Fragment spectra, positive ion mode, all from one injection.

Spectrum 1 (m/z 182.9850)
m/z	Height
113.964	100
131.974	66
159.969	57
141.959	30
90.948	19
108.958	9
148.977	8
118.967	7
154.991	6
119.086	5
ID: Likely inorganic or metal-containing ion. Eluted at 344 s.

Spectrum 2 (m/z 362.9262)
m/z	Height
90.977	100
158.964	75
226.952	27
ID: Likely inorganic or metal-containing ion. Eluted at 355 s.

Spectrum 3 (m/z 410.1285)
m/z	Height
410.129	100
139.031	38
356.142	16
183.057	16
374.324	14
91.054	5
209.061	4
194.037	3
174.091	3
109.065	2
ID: Ion C21H26Cl2NO3+, likely [M+H]+ of C21H25Cl2NO3; structure open. This scan alone may not settle the call. Eluted at 347 s.
Annotated peaks: 410.129 C21H26Cl2NO3+ precursor | 356.142 C21H23ClNO2+ | 209.061 C14H9O2+ | 194.037 C10H9ClNO+ | 183.057 C10H12ClO+ | 174.091 C11H12NO+ | 139.031 C8H8Cl+ | 109.065 C7H9O+ | 91.054 C7H7+

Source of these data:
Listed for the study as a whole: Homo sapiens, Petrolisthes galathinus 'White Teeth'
Instrument: Q Exactive
Method: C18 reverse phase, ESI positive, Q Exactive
Extract: methanol-water (1:1)
Dataset: phase2 1000 teeth
Keywords: Teeth, Stains
Accession: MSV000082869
